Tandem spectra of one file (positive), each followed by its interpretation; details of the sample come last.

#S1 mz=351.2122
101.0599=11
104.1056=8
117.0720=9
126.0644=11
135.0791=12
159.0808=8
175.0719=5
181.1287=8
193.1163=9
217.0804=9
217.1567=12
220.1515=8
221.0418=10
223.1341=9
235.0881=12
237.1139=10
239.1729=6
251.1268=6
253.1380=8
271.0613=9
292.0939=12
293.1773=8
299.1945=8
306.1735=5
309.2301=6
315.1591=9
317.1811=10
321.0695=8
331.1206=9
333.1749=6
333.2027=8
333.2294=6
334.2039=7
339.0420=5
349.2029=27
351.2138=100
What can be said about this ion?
Tentative composition C20H31O5+. This scan alone may not settle the call. Retention 203 s.

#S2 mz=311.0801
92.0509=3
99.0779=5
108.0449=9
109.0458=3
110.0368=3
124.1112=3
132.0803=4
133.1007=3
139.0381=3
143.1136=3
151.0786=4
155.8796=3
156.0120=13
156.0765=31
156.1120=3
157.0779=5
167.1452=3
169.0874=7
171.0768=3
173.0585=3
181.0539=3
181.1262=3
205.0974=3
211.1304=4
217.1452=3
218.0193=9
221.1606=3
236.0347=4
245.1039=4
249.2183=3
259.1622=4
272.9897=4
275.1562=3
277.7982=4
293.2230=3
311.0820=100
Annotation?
[M+H]+ of C12H14N4O4S; best candidate, uncertain: Sulfadimethoxine, COc1cc(NS(=O)(=O)c2ccc(N)cc2)nc(OC)n1. Class: Benzene and substituted derivatives. Estimated probability 0.59. Retention 206 s.
Annotated peaks: 92.0509 = C6H6N+; 108.0449 = C6H6NO+; 132.0803 = C9H10N+; 133.1007 = C10H13+; 139.0381 = C7H7O3+; 156.0120 = C6H6NO2S+; 156.0765 = C6H10N3O2+; 169.0874 = C9H13O3+; 171.0768 = C7H11N2O3+; 205.0974 = C11H13N2O2+; 245.1039 = C12H13N4O2+ (loss of H2O2S); 311.0820 = precursor
Chance of each structure for C12H14N4O4S [M+H]+: Sulfadimethoxine, COc1cc(NS(=O)(=O)c2ccc(N)cc2)nc(OC)n1, p=59%; sulphamoprine, COc1cc(OC)nc(NS(=O)(=O)c2ccc(N)cc2)n1, p=22%; Sulfadoxine, COc1ncnc(NS(=O)(=O)c2ccc(N)cc2)c1OC, p=13%; something else, p=6%

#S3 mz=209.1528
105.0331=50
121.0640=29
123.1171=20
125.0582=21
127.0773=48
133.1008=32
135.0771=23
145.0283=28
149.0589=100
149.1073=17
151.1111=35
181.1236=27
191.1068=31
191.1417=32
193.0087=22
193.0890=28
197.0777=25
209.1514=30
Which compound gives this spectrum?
Tentative composition C13H21O2+. Estimated probability 0.79. Retention 207 s.
Annotated peaks: 105.0331 = C7H5O+; 121.0640 = C8H9O+ (loss of C5H12O); 123.1171 = C9H15+ (loss of C4H6O2); 125.0582 = C7H9O2+ (loss of C6H12); 127.0773 = C7H11O2+ (loss of C6H10); 133.1008 = C10H13+ (loss of C3H8O2); 151.1111 = C10H15O+ (loss of C3H6O); 181.1236 = C11H17O2+ (loss of C2H4); 191.1417 = C13H19O+ (loss of H2O); 209.1514 = precursor
Chance of each structure for C13H20O2 [M+H]+: CC(=O)C=CC12OC1(C)CCCC2(C)C, p=38%; hydroxy-beta-ionone, CC(=O)C=CC1=C(C)CC(O)CC1(C)C, p=3%; something else, p=59%

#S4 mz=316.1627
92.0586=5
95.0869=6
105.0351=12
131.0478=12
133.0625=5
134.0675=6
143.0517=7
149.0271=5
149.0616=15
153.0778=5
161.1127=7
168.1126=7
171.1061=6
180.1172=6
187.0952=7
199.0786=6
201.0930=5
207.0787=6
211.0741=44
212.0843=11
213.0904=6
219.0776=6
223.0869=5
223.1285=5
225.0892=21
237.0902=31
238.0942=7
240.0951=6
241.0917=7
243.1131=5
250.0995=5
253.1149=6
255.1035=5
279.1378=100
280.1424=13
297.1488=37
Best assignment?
Likely calcium adduct ion: CaC14H30NO2S+. Estimated probability 0.63. Retention 207 s.

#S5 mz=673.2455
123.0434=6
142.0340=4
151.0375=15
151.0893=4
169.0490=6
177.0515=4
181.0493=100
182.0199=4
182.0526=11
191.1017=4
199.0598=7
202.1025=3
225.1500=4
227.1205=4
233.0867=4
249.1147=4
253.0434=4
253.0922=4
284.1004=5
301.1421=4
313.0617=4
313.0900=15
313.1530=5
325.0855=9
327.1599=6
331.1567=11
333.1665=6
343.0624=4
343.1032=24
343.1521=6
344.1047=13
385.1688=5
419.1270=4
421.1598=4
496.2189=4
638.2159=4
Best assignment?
C34H41O14+; most likely C34H40O14 as [M+H]+. No structure assigned. Estimated probability 0.87. Retention 211 s.
Annotated peaks: 123.0434 = C7H7O2+; 151.0375 = C8H7O3+; 169.0490 = C8H9O4+; 181.0493 = C9H9O4+; 199.0598 = C9H11O5+; 249.1147 = C14H17O4+; 313.0900 = C14H17O8+; 313.1530 = C12H25O9+; 325.0855 = C22H13O3+; 327.1599 = C20H23O4+; 343.1032 = C15H19O9+

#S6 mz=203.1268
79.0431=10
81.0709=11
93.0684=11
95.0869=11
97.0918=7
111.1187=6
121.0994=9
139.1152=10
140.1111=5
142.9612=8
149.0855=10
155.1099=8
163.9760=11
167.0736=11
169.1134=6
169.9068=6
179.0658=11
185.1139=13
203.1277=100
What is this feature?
The ion is C10H19O4+. This scan alone may not settle the call. Retention 212 s.

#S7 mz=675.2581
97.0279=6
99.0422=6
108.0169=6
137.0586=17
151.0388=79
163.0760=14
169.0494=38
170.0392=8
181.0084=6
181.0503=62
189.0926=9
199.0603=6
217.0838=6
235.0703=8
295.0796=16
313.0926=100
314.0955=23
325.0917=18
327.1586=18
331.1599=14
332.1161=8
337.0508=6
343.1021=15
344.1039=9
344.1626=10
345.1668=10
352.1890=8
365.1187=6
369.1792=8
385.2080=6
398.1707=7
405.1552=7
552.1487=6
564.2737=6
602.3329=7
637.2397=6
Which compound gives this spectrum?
[M+H]+ of C34H42O14; a weak lead is COc1cc(CC(CO)C(CO)Cc2ccc(OC3OC(COC(=O)c4ccc(O)c(OC)c4)C(O)C(O)C3O)c(OC)c2)ccc1O or something close to it. Class: Lignan glycosides. Estimated probability 0.55. Retention 212 s.
Annotated peaks: 97.0279 = C5H5O2+; 99.0422 = C5H7O2+; 137.0586 = C8H9O2+; 151.0388 = C8H7O3+; 163.0760 = C10H11O2+; 169.0494 = C8H9O4+; 181.0503 = C9H9O4+; 189.0926 = C12H13O2+; 199.0603 = C9H11O5+; 217.0838 = C13H13O3+; 295.0796 = C14H15O7+; 313.0926 = C14H17O8+; 325.0917 = C15H17O8+; 327.1586 = C20H23O4+; 331.1599 = C12H27O10+; 343.1021 = C15H19O9+; 365.1187 = C25H17O3+; 369.1792 = C15H29O10+; 385.2080 = C16H33O10+; 405.1552 = C21H25O8+
Chance of each structure for C34H42O14 [M+H]+: COc1cc(CC(CO)C(CO)Cc2ccc(OC3OC(COC(=O)c4ccc(O)c(OC)c4)C(O)C(O)C3O)c(OC)c2)ccc1O, p=55%; something else, p=45%

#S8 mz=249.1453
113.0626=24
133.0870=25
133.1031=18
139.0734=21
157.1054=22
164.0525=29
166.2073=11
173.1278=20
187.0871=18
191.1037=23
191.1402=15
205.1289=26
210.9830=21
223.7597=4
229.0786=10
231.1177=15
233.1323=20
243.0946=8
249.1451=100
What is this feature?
The ion is C13H22NaO3+. This ion alone may not settle the call. Retention 213 s.

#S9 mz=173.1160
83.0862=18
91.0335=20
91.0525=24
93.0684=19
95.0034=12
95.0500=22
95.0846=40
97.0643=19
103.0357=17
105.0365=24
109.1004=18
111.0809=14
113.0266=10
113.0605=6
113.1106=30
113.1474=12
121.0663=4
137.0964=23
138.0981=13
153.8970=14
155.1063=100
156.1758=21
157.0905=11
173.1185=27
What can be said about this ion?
C9H17O3+; most likely C9H16O3 as [M+H]+. No structure assigned. Estimated probability 0.72. Retention 215 s.
Annotated peaks: 83.0862 = C6H11+ (loss of C3H6O3); 91.0525 = C7H7+ (loss of C2H10O3); 93.0684 = C7H9+ (loss of C2H8O3); 95.0500 = C6H7O+ (loss of C3H10O2); 95.0846 = C7H11+ (loss of C2H6O3); 97.0643 = C6H9O+ (loss of C3H8O2); 109.1004 = C8H13+ (loss of CH2O2 + H2O); 111.0809 = C7H11O+ (loss of C2H6O2); 113.0605 = C6H9O2+ (loss of C3H8O); 137.0964 = C9H13O+ (loss of 2 H2O); 155.1063 = C9H15O2+ (loss of H2O); 173.1185 = precursor
Chance of each structure for C9H16O3 [M+H]+: 4-hydroxy-4-methyl-6-propan-2-yloxan-2-one, CC(C)C1CC(C)(O)CC(=O)O1, p=4%; 4-hydroxy-5-pentyloxolan-2-one, CCCCCC1OC(=O)CC1O, p=3%; 6-[(2R)-1-hydroxypropan-2-yl]-5-methyloxan-2-one, CC(CO)C1OC(=O)CCC1C, p=3%; something else, p=90%

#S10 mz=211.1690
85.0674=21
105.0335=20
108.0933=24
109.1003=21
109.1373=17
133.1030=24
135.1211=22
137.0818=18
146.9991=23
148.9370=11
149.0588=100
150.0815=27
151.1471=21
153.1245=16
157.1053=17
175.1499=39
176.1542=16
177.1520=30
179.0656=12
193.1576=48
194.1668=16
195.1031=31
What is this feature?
Precursor loses H2O to 193.1576, 2 H2O to 175.1499, C2H4O2 to 151.1471. Retention 216 s.

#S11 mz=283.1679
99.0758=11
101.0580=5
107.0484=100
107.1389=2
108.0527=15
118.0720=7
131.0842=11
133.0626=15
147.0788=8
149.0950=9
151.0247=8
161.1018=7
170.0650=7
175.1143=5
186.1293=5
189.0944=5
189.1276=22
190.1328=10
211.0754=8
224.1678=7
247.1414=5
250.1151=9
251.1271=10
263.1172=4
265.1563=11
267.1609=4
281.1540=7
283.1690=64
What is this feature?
C19H23O2+; most likely C19H22O2 as [M+H]+. No structure assigned. Estimated probability 0.73. Retention 217 s.
Annotated peaks: 101.0580 = C5H9O2+; 107.0484 = C7H7O+; 131.0842 = C10H11+; 147.0788 = C10H11O+; 149.0950 = C10H13O+; 189.1276 = C13H17O+ (loss of C6H6O); 211.0754 = C14H11O2+ (loss of C5H12); 265.1563 = C19H21O+ (loss of H2O); 283.1690 = precursor

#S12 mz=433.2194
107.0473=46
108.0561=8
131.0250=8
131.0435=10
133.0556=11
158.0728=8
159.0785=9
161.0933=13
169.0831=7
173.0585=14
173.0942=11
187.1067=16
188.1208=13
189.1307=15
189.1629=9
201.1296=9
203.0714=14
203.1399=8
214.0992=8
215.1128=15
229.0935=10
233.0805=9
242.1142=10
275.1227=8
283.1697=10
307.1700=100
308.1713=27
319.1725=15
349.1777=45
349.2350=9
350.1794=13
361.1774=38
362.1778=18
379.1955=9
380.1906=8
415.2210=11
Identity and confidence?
Tentative composition C24H33O7+. This scan alone may not settle the call. Estimated probability 0.68. Retention 217 s.
Annotated peaks: 173.0585 = C11H9O2+; 173.0942 = C12H13O+; 189.1629 = C14H21+; 201.1296 = C14H17O+; 203.0714 = C12H11O3+; 233.0805 = C13H13O4+; 283.1697 = C19H23O2+; 307.1700 = C21H23O2+; 349.1777 = C23H25O3+ (loss of CH8O4); 349.2350 = C21H33O4+ (loss of C3O3); 361.1774 = C24H25O3+ (loss of H8O4)
Chance of each structure for C24H32O7 [M+H]+: CCOC(=O)OC1(C(=O)CO)CCC2C3CCC4=CC(=O)C=CC4(C)C3C(O)CC21C, p=21%; CCOC(=O)OC1(C(=O)OC)CCC2C3CCC4=CC(=O)C=CC4(C)C3C(O)CC21C, p=4%; CCOC(=O)OCC(=O)C1(O)CCC2C3CCC4=CC(=O)C=CC4(C)C3C(O)CC21C, p=4%; COCC(=O)OCC(=O)C1(O)CCC2C3CCC4=CC(=O)C=CC4(C)C3C(O)CC21C, p=3%; something else, p=68%

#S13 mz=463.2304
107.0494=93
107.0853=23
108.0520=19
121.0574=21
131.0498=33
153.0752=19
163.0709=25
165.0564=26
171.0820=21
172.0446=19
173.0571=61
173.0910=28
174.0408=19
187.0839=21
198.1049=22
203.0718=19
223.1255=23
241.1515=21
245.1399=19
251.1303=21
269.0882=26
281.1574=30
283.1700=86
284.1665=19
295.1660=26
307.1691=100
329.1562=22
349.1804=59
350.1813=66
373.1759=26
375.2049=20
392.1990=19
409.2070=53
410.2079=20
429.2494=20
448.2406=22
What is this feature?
Tentative composition C25H35O8+. This scan alone may not settle the call. Estimated probability 0.81. Retention 217 s.
Annotated peaks: 107.0494 = C7H7O+; 107.0853 = C8H11+; 131.0498 = C9H7O+; 153.0752 = C5H13O5+; 165.0564 = C9H9O3+; 171.0820 = C12H11O+; 203.0718 = C12H11O3+; 245.1399 = C12H21O5+; 251.1303 = C14H19O4+; 281.1574 = C12H25O7+; 283.1700 = C19H23O2+; 295.1660 = C20H23O2+; 349.1804 = C23H25O3+; 373.1759 = C25H25O3+ (loss of H10O5); 375.2049 = C18H31O8+ (loss of C7H4)

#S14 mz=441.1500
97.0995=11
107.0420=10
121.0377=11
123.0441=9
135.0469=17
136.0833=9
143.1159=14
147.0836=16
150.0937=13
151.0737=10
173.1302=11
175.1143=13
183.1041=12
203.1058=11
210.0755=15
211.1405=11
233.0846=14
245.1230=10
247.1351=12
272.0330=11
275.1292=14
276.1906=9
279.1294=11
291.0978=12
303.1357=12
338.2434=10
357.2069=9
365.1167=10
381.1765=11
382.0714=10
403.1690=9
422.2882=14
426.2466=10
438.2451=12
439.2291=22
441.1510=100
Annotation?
Tentative composition C22H26NaO8+. This ion alone may not settle the call. Retention 219 s.

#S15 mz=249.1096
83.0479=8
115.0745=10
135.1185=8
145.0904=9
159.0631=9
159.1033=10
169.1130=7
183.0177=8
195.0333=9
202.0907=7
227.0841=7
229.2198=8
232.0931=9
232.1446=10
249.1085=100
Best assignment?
The ion is C12H18NaO4+. This ion alone may not settle the call. Retention 220 s.

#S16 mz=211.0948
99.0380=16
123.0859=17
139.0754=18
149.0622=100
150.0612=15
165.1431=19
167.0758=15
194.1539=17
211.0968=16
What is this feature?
Tentative composition C11H15O4+. This scan alone may not settle the call. Much of the strong signal is not assigned to this ion. Retention 221 s.

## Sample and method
Sample origin: Homo sapiens
Acquired on: maXis
Preparation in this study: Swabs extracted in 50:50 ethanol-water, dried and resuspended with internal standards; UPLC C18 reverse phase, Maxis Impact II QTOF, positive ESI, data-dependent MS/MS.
Time: Week 12
Method: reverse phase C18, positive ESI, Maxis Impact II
Material: skin swab, upper back
Clinical group: healthy
Title: Lululemon clothes study
MassIVE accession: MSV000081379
